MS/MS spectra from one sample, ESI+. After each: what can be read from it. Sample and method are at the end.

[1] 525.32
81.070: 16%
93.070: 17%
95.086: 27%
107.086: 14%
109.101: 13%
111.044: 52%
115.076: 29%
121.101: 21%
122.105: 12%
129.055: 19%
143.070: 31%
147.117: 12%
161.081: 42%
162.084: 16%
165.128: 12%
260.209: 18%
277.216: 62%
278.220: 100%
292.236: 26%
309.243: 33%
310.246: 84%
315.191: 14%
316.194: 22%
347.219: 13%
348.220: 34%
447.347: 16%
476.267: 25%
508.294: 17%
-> By mass alone: 147.117 C11H15+, 129.055 C6H9O3+, 121.101 C9H13+, 115.076 C6H11O2+, 109.101 C8H13+, 107.086 C8H11+, 95.086 C7H11+, 93.070 C7H9+, 81.070 C6H9+. Formula: undetermined. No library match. It comes off at 11.1 min.

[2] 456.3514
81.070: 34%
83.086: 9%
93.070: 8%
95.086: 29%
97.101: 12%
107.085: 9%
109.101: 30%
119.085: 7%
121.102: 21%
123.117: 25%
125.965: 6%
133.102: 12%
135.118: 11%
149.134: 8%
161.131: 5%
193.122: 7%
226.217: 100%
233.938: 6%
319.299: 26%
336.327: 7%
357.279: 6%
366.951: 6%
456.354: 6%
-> By mass alone: 135.118 C10H15+, 133.102 C10H13+, 123.117 C9H15+, 121.102 C9H13+, 109.101 C8H13+, 107.085 C8H11+, 97.101 C7H13+, 95.086 C7H11+, 93.070 C7H9+, 83.086 C6H11+, 81.070 C6H9+. Formula: undetermined. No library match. It comes off at 11.5 min.

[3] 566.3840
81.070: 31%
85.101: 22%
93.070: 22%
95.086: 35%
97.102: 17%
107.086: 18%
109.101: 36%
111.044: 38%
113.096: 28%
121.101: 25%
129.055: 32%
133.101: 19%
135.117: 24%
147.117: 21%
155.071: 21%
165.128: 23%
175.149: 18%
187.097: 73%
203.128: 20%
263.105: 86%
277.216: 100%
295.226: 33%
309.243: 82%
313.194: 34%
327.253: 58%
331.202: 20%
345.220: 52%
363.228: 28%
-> By mass alone: 165.128 C11H17O+, 155.071 C8H11O3+, 147.117 C11H15+, 135.117 C10H15+, 133.101 C10H13+, 129.055 C6H9O3+, 121.101 C9H13+, 113.096 C7H13O+, 109.101 C8H13+, 107.086 C8H11+, 97.102 C7H13+, 95.086 C7H11+, 93.070 C7H9+, 85.101 C6H13+, 81.070 C6H9+. Formula: undetermined. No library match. It comes off at 11.3 min.

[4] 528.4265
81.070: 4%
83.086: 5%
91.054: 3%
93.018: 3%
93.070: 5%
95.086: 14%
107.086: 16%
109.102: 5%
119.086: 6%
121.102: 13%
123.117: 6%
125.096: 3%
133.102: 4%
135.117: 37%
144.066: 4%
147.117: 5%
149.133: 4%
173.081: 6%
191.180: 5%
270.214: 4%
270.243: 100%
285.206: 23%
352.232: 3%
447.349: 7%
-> By mass alone: 135.117 C10H15+, 123.117 C9H15+, 121.102 C9H13+, 119.086 C9H11+, 109.102 C8H13+, 107.086 C8H11+, 95.086 C7H11+, 83.086 C6H11+. Formula: undetermined. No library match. It comes off at 11.6 min.

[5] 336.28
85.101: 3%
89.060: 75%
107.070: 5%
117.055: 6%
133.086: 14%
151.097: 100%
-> By mass alone: 133.086 C6H13O3+, 117.055 C5H9O3+, 107.070 C4H11O3+, 89.060 C4H9O2+. Formula: undetermined. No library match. It comes off at 10.8 min.

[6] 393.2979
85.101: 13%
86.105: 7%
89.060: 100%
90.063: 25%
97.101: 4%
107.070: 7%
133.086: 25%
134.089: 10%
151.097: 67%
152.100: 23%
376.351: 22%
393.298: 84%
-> By mass alone: 107.070 C4H11O3+, 89.060 C4H9O2+, 85.101 C6H13+. Formula: undetermined. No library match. It comes off at 11.9 min.

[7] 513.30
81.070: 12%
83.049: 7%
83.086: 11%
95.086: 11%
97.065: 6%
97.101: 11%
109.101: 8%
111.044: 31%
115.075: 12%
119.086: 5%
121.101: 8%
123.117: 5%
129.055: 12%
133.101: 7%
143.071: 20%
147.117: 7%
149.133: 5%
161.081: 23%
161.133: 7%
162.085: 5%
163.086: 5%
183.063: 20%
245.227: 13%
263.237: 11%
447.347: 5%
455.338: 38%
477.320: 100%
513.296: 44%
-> By mass alone: 161.133 C12H17+, 147.117 C11H15+, 143.071 C7H11O3+, 133.101 C10H13+, 123.117 C9H15+, 121.101 C9H13+, 111.044 C6H7O2+, 109.101 C8H13+, 97.101 C7H13+, 97.065 C6H9O+, 95.086 C7H11+, 83.086 C6H11+, 83.049 C5H7O+, 81.070 C6H9+. Formula: undetermined. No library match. It comes off at 11.5 min.

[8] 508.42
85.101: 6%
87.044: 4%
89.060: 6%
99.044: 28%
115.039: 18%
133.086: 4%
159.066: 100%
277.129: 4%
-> By mass alone: 115.039 C5H7O3+, 99.044 C5H7O2+, 89.060 C4H9O2+, 85.101 C6H13+. Formula: undetermined. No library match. It comes off at 11.2 min.

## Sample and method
Source given for the study: environmental samples
Mass spectrometer: Q Exactive
Extract: solid-phase extraction (PPL)
Material: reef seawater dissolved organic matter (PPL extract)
Setting: coral reef, Moorea
Data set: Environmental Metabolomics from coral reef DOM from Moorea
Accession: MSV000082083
